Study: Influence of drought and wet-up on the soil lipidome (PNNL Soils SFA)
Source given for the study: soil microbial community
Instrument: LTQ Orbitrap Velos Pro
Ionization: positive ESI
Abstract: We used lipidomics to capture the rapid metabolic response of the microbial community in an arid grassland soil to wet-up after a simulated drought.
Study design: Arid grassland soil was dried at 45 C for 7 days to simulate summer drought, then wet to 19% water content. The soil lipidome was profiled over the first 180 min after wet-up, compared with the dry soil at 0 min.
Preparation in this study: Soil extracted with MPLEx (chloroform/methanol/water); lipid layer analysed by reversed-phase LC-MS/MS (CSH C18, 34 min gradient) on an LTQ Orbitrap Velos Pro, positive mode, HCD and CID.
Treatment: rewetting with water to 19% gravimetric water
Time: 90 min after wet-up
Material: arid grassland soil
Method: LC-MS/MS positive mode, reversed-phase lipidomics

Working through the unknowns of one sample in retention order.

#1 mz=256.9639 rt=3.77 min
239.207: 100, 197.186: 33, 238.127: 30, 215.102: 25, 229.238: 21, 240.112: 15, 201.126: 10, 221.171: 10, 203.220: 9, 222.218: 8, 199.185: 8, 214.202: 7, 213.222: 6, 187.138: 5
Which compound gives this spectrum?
Likely inorganic or metal-containing ion. A better scan would help confirm this. Estimated probability 0.78.

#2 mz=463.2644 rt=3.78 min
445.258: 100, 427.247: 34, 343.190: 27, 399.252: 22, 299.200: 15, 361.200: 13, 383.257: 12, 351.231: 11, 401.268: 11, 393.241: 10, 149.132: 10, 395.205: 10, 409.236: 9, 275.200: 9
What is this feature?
By mass alone: 149.132 C11H17+.

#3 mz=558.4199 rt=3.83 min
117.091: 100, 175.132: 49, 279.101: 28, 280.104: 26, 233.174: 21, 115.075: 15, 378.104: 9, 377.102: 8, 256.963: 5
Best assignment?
Likely PPG (9), CC(O)COC(C)COC(C)COC(C)COC(C)COC(C)COC(C)COC(C)COC(C)CO (C27H56O10, [M+NH4]+). Estimated probability 0.76.
Ranked candidates for C27H56O10 [M+NH4]+: PPG (9), CC(O)COC(C)COC(C)COC(C)COC(C)COC(C)COC(C)COC(C)COC(C)CO, p=0.76; something else, p=0.24
Annotated peaks: 233.174 C12H25O4+; 175.132 C9H19O3+; 117.091 C6H13O2+; 115.075 C6H11O2+

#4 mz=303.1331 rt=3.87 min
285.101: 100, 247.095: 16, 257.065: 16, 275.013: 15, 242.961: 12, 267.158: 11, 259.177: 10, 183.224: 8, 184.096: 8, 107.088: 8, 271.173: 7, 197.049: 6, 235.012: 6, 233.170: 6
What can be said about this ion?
Ion formula probably C16H19N2O4+. A better scan would help confirm this.

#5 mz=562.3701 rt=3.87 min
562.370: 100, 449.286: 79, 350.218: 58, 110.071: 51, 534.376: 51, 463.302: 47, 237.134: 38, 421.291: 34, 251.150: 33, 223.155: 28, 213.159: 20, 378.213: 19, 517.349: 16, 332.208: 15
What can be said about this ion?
C28H48N7O5+; most likely C28H47N7O5 as [M+H]+. No structure assigned. Estimated probability 0.80.
Annotated peaks: 562.370 precursor; 534.376 C27H48N7O4+; 517.349 C27H45N6O4+; 463.302 C23H39N6O4+; 449.286 C22H37N6O4+; 421.291 C21H37N6O3+; 378.213 C18H28N5O4+; 350.218 C17H28N5O3+; 332.208 C17H26N5O2+; 251.150 C12H19N4O2+; 237.134 C11H17N4O2+; 223.155 C11H19N4O+; 213.159 C11H21N2O2+; 110.071 C5H8N3+

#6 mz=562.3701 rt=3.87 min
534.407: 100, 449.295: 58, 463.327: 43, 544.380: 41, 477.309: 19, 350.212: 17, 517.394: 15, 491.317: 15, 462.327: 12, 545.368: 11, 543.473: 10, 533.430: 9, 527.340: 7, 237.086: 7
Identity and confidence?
Ion formula probably C28H48N7O5+. A better scan would help confirm this.

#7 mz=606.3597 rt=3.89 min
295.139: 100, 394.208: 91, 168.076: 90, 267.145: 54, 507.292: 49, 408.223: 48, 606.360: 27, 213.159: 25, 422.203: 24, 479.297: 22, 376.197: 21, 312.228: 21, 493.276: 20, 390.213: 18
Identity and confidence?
Not annotated.

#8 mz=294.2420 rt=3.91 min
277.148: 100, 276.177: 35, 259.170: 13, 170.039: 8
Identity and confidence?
The ion is C18H32NO2+. A better scan would help confirm this. Much of the strong signal is not assigned to this ion.

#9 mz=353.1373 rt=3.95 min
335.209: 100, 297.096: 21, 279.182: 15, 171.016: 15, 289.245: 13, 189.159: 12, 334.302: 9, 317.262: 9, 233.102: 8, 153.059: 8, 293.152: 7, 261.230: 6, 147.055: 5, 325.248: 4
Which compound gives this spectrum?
The ion is C21H21O5+. A better scan would help confirm this. Much of the strong signal is not assigned to this ion.

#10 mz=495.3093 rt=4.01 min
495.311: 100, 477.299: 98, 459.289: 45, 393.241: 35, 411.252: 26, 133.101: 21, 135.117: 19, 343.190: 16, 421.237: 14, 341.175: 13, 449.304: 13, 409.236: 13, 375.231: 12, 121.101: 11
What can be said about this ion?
Ion formula probably C31H43O5+. Another ion of the same compound would help confirm this. Estimated probability 0.61.
Annotated peaks: 495.311 precursor; 477.299 C31H41O4+; 459.289 C31H39O3+; 449.304 C30H41O3+; 421.237 C27H33O4+; 411.252 C26H35O4+; 409.236 C26H33O4+; 393.241 C26H33O3+; 375.231 C26H31O2+; 343.190 C21H27O4+; 135.117 C10H15+; 133.101 C10H13+; 121.101 C9H13+

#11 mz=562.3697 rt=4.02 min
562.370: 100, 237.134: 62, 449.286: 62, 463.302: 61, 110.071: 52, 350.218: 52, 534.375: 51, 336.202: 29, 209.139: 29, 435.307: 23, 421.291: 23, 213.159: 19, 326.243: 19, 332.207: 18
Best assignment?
C28H48N7O5+; most likely C28H47N7O5 as [M+H]+. No structure assigned. Estimated probability 0.80.
Annotated peaks: 562.370 precursor; 534.375 C27H48N7O4+; 463.302 C23H39N6O4+; 449.286 C22H37N6O4+; 435.307 C22H39N6O3+; 421.291 C21H37N6O3+; 350.218 C17H28N5O3+; 336.202 C16H26N5O3+; 332.207 C17H26N5O2+; 326.243 C17H32N3O3+; 237.134 C11H17N4O2+; 213.159 C11H21N2O2+; 209.139 C10H17N4O+; 110.071 C5H8N3+

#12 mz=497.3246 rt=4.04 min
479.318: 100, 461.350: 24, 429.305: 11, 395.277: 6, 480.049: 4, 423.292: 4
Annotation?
The ion is C31H45O5+. A better scan would help confirm this.

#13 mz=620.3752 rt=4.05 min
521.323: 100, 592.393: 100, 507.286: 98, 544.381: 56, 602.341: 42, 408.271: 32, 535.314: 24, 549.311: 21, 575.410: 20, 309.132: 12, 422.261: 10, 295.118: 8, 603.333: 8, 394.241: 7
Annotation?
Ion formula probably C33H51N5NaO5+. Estimated probability 0.55.
Annotated peaks: 507.286 C30H39N2O5+; 422.261 C20H37N3NaO5+; 394.241 C17H33N5NaO4+

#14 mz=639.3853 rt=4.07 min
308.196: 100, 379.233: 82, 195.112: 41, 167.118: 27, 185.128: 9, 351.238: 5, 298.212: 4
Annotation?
Ion formula probably C34H51N6O6+. Estimated probability 0.82.
Annotated peaks: 379.233 C19H31N4O4+; 351.238 C18H31N4O3+; 308.196 C16H26N3O3+; 298.212 C15H28N3O3+; 195.112 C10H15N2O2+; 185.128 C9H17N2O2+; 167.118 C9H15N2O+

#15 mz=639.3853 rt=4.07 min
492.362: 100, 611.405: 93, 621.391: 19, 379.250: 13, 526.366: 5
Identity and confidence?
Ion formula probably C36H56NaO8+.
